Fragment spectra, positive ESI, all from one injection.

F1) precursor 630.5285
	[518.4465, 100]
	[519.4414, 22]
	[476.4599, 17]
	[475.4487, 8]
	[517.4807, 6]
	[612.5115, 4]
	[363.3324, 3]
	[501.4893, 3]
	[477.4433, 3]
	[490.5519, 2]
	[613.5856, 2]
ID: Likely inorganic or metal-containing ion. A better scan would help confirm this. (p = 0.75). Retention time: 1977 s.

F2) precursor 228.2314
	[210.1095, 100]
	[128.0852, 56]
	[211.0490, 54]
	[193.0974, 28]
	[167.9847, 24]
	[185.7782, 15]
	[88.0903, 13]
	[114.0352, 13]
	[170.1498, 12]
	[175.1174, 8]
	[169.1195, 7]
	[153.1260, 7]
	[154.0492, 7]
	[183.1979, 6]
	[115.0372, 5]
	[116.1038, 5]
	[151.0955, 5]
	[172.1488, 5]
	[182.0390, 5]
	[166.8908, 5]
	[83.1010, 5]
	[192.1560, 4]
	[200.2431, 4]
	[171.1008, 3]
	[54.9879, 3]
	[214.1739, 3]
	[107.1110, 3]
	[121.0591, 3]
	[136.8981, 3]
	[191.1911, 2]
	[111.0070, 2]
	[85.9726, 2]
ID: Tentative composition C14H30NO+. A better scan would help confirm this. Some main peaks are unassigned, so the spectrum may be mixed. Retention time: 2018 s.

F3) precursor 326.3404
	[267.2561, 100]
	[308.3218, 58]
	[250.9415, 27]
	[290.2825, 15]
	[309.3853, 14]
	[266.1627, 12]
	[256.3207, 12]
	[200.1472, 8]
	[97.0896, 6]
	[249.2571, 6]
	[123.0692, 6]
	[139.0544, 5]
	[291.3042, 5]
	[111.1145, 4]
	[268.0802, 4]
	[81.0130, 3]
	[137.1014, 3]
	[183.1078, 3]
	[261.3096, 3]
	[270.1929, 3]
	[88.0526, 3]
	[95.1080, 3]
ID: Tentative composition C21H44NO+. Retention time: 2021 s.

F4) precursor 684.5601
	[133.0858, 100]
	[177.1122, 25]
	[117.0908, 10] C6H13O2+
	[97.1007, 9] C7H13+
	[128.9533, 8]
	[111.1166, 6] C8H15+
	[538.3255, 6]
	[359.0297, 5]
	[341.0162, 4]
	[113.1325, 3]
	[508.1537, 3]
	[453.4402, 3]
	[175.0939, 3]
	[110.1059, 3]
	[104.0575, 3]
	[176.0553, 3]
	[601.7208, 2]
	[225.2708, 2]
	[333.6903, 2]
	[494.8166, 2]
ID: [M+NH4]+ of C36H74O10; a weak lead is CCCCCCCCCCCCCCCCCCOCCOCCOCCOCCOCCOCCOCCOCCOCCO or something close to it. Class: Organooxygen compounds. (p = 0.61). Retention time: 1987 s.
Ranked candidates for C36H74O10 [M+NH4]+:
- CCCCCCCCCCCCCCCCCCOCCOCCOCCOCCOCCOCCOCCOCCOCCO: 0.61
- not listed: 0.39

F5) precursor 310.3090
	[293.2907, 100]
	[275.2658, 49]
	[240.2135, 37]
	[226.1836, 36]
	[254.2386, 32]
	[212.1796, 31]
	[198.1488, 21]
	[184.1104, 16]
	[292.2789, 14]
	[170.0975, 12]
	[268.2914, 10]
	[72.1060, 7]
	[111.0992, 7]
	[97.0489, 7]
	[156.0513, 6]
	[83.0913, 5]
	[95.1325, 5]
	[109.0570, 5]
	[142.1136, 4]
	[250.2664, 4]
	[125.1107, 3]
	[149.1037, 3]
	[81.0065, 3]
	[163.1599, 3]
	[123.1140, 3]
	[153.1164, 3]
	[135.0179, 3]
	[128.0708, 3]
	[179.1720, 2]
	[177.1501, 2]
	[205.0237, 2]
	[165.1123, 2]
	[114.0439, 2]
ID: Tentative composition C20H40NO+. A better scan would help confirm this. Some main peaks are unassigned, so the spectrum may be mixed. Retention time: 1984 s.

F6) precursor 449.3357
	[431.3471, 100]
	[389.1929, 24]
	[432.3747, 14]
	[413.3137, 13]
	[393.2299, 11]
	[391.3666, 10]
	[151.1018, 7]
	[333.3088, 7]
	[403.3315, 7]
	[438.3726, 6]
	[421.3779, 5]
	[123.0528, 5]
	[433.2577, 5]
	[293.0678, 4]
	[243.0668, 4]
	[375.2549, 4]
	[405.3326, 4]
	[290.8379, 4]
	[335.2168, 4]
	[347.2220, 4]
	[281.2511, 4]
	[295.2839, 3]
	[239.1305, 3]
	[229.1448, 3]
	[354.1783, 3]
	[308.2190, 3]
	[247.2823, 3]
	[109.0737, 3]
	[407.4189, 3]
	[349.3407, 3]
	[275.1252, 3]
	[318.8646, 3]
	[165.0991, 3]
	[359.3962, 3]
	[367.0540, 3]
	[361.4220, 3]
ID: Tentative composition C26H45N2O4+. A better scan would help confirm this. Some main peaks are unassigned, so the spectrum may be mixed. Retention time: 2012 s.

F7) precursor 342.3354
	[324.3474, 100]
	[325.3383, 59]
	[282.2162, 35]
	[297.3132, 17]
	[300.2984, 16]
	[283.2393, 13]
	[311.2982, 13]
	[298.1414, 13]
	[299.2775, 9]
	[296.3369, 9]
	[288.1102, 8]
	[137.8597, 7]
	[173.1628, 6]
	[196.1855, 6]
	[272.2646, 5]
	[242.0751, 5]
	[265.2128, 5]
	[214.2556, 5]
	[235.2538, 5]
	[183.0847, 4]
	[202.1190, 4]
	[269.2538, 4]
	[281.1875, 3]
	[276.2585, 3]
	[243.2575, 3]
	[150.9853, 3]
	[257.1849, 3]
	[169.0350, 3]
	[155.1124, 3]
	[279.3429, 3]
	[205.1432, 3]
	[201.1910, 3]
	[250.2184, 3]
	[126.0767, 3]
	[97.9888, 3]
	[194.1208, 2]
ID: Composition C21H44NO2+; not identified further. A better scan would help confirm this. Some main peaks are unassigned, so the spectrum may be mixed. Retention time: 1978 s.

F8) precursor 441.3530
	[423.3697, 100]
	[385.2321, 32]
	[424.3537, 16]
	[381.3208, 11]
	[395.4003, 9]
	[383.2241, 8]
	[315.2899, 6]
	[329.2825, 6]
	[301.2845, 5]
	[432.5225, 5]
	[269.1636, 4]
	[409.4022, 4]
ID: Composition C24H50NaO5+; not identified further. This ion alone may not settle the call. Retention time: 1990 s.

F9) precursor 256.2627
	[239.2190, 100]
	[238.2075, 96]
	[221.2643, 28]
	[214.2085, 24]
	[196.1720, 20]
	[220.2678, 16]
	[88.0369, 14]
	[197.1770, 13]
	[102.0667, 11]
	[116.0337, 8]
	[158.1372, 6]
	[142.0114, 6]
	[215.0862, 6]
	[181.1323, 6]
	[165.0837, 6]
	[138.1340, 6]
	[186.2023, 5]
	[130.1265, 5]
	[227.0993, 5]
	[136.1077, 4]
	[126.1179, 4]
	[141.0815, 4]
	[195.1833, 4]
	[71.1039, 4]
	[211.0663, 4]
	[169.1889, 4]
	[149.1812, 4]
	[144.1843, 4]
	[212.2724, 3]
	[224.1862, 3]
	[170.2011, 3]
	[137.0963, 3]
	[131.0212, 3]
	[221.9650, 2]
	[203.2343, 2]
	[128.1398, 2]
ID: Tentative composition C16H34NO+. A better scan would help confirm this. Some main peaks are unassigned, so the spectrum may be mixed. Retention time: 2008 s.

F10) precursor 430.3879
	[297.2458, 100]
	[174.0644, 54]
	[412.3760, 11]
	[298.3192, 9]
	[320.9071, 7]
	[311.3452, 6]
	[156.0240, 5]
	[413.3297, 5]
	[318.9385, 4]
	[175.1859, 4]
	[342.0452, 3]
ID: Composition C25H52NO4+; not identified further. A better scan would help confirm this. Some main peaks are unassigned, so the spectrum may be mixed. Retention time: 2004 s.

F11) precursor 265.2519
	[265.2521, 100] C18H33O+ precursor
	[222.9765, 24]
	[247.2419, 21] C18H31+ loss of H2O
	[223.9782, 19]
	[97.1009, 12] C7H13+ loss of C11H20O
	[95.0852, 10] C7H11+ loss of C11H22O
	[135.1167, 8] C10H15+ loss of C8H18O
	[109.1010, 7] C8H13+ loss of C10H20O
	[121.1011, 7] C9H13+ loss of C9H20O
	[149.1325, 7] C11H17+ loss of C7H16O
	[111.1166, 7] C8H15+ loss of C10H18O
	[163.1482, 4] C12H19+ loss of C6H14O
	[111.0804, 4] C7H11O+ loss of C11H22
	[123.1167, 4] C9H15+ loss of C9H18O
	[107.0852, 3] C8H11+ loss of C10H22O
	[125.0957, 3] C8H13O+ loss of C10H20
	[137.1325, 3] C10H17+ loss of C8H16O
	[97.0643, 3] C6H9O+ loss of C12H24
	[151.1482, 3] C11H19+ loss of C7H14O
	[177.1637, 2] C13H21+ loss of C5H12O
	[191.1805, 2]
	[165.1639, 2] C12H21+ loss of C6H12O
	[206.1388, 2]
	[207.1250, 2]
	[125.1331, 2] C9H17+ loss of C9H16O
	[224.9783, 2]
	[139.1111, 2] C9H15O+ loss of C9H18
	[93.0697, 1] C7H9+ loss of C11H24O
	[195.1738, 1] C13H23O+ loss of C5H10
	[153.1277, 1] C10H17O+ loss of C8H16
	[206.9772, 1]
	[167.1438, 1]
	[113.0969, 1]
	[205.1943, 1]
	[137.0961, 1]
	[90.9699, 1]
ID: Composition C18H33O+; not identified further. Class: Fatty Acyls. (p = 1.00). Retention time: 1994 s.

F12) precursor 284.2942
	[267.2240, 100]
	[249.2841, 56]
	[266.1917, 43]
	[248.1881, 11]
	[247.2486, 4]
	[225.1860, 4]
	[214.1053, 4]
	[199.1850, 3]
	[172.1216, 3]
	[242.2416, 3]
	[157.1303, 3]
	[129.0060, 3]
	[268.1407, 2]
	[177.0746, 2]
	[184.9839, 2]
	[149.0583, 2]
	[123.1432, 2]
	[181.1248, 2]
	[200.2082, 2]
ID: Tentative composition C18H38NO+. A better scan would help confirm this. Some main peaks are unassigned, so the spectrum may be mixed. Retention time: 1991 s.

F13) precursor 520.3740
	[348.3621, 100] C24H46N+ loss of C3H9O6P
	[366.3725, 46] C24H48NO+ loss of C3H7O5P
	[502.3651, 19] C27H53NO5P+ loss of H2O
	[520.3705, 15] C27H55NO6P+ precursor
	[446.3386, 15] C24H49NO4P+ loss of C3H6O2
	[155.0103, 5] C3H8O5P+
ID: Likely the lipid LPC O-19:2 (C27H54NO6P, [M+H]+). (p = 0.81). Retention time: 2002 s.

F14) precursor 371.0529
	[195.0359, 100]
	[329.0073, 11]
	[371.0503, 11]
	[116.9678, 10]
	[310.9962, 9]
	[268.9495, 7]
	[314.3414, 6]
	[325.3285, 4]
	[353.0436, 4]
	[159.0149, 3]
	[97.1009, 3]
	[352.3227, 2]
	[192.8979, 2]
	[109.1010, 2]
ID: Likely metal adduct ion. A better scan would help confirm this. (p = 0.76). Retention time: 1996 s.

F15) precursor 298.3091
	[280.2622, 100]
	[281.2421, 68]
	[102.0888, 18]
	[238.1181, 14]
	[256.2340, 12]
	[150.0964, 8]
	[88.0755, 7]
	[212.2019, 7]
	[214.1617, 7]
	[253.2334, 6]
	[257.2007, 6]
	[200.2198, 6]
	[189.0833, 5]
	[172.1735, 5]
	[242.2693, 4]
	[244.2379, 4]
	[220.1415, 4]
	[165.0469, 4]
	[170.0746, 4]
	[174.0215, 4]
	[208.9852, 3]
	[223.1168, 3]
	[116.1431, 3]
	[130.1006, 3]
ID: Tentative composition C19H40NO+. Retention time: 1979 s.

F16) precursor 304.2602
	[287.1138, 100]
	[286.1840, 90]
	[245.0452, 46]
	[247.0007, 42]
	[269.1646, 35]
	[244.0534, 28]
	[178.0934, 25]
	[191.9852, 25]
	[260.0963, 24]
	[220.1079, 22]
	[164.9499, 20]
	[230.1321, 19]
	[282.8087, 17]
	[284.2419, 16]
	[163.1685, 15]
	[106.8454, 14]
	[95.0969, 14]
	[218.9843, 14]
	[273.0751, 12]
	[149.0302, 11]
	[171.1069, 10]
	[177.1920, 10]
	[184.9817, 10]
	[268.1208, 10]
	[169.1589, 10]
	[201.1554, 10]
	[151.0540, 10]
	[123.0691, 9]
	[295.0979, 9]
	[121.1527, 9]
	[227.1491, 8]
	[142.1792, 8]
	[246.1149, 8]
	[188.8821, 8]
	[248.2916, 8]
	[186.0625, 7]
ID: Composition C18H35NNaO+; not identified further. This ion alone may not settle the call. Some main peaks are unassigned, so the spectrum may be mixed. Retention time: 1994 s.

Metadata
Organism: Homo sapiens
Acquired on: LTQ Orbitrap Velos
Material: Calu-3 2B4 cells
Treatment: icMERS-CoV infection
Time: 7 hours
Method: lipidomics, positive mode
Dataset: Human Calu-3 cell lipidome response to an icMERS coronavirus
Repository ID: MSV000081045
